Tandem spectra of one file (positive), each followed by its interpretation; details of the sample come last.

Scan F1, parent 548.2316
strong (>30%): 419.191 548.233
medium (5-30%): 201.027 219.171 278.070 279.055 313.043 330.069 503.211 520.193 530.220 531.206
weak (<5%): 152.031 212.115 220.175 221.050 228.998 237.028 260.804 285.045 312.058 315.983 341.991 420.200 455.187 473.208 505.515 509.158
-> Best ion formula, uncertain: C23H35N5NaO9+. Observed at 4.5 min.
Peaks: m/z 201.027 C8H6N2NaO3+; m/z 212.115 C8H14N5O2+; m/z 219.171 C10H23N2O3+; m/z 237.028 C11H6N2NaO3+; m/z 503.211 C22H32N4NaO8+ loss of CH3NO; m/z 530.220 C23H33N5NaO8+ loss of H2O; m/z 531.206 C23H32N4NaO9+ loss of NH3; m/z 548.233 precursor

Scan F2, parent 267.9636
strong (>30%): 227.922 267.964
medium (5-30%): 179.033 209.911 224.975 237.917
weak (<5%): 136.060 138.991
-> Likely inorganic or metal-containing ion. Observed at 5.1 min.

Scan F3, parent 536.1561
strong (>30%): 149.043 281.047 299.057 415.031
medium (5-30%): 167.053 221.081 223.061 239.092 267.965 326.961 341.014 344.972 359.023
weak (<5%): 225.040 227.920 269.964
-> Likely siloxane background ion. Observed at 5.4 min.

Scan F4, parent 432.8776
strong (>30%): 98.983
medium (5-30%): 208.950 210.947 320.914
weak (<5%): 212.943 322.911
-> Likely inorganic or metal-containing ion. Observed at 5.6 min.

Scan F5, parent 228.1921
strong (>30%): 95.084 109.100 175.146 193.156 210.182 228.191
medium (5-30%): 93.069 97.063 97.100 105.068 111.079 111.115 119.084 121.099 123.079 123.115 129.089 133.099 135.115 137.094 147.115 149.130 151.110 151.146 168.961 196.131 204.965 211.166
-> Neutral losses: NH3 to 211.166, H2O to 210.182, H2O + NH3 to 193.156. Observed at 5.6 min.

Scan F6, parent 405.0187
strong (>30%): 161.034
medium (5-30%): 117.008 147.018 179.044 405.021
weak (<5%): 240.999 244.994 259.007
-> Ranked ion formulas (unconfirmed): C12H15NaO12P+ (89% of fragment height). Observed at 5.6 min.

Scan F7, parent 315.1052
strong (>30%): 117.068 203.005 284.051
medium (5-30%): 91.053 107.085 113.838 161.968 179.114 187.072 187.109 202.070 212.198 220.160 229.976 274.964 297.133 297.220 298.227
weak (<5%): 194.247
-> Small ions: 107.085 C8H11+, 91.053 C7H7+. Observed at 5.7 min.

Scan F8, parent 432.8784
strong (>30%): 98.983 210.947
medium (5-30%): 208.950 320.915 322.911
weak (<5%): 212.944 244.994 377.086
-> Likely inorganic or metal-containing ion. Observed at 6.7 min.

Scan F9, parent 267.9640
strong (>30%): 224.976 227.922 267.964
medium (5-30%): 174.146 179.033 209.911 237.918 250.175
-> Likely inorganic or metal-containing ion. Observed at 6.8 min.

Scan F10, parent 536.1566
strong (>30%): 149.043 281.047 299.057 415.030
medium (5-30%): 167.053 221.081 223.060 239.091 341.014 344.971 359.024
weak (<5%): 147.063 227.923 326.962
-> Likely siloxane background ion. Observed at 7.1 min.

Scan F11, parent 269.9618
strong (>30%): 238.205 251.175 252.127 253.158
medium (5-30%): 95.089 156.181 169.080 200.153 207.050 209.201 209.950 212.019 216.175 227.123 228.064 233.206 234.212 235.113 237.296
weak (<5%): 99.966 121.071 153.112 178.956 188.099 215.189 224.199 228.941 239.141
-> Likely inorganic or metal-containing ion. A better scan would help confirm this. Observed at 7.2 min.

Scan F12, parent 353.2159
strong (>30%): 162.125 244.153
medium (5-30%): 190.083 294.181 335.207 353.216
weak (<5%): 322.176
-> Ranked ion formulas (unconfirmed): C15H30N4NaO4+ (90% of fragment height). Observed at 7.7 min.

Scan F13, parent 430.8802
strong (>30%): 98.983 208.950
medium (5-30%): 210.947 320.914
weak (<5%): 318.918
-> Likely inorganic or metal-containing ion. Observed at 7.8 min.

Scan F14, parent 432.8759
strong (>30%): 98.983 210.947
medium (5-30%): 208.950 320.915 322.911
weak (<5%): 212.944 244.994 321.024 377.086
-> Likely inorganic or metal-containing ion. Observed at 7.8 min.

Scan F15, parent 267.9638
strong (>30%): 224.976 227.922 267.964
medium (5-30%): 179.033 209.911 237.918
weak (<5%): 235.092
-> Likely inorganic or metal-containing ion. Observed at 8.0 min.

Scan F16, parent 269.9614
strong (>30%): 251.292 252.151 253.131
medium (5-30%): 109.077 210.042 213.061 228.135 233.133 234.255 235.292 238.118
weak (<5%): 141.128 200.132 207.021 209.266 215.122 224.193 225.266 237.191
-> Likely inorganic or metal-containing ion. A better scan would help confirm this. Observed at 8.4 min.

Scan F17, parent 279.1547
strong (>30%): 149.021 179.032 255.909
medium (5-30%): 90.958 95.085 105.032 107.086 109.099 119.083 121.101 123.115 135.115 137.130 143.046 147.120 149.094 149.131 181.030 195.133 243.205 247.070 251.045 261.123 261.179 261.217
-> Small ions: 121.101 C9H13+, 107.086 C8H11+, 95.085 C7H11+. Observed at 8.5 min.

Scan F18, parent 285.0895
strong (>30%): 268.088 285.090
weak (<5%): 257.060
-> Ranked ion formulas (unconfirmed): C20H13O2+ (65% of fragment height); C12H17N2O4S+ (78% of fragment height). Top candidate: [M+H]+ of C20H12O2. Observed at 8.8 min.

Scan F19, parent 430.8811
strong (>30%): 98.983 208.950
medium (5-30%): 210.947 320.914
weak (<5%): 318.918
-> Likely inorganic or metal-containing ion. Observed at 8.9 min.

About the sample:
Species: Homo sapiens
Acquired on: LTQ Orbitrap Velos
Preparation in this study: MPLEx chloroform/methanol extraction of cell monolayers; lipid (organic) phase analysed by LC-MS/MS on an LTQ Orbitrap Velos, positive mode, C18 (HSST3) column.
This injection: treatment: pandemic H1N1 influenza virus (Cal04); method: lipidomics LC-MS/MS, positive mode, C18 column, LTQ Orbitrap Velos; material: cultured lung cells, lipid extract; extract: MPLEx chloroform/methanol, organic phase (lipids); time: 7 h; strain: Calu-3
Project: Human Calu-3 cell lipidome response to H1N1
Tags: omics, lipidomics, H7N9
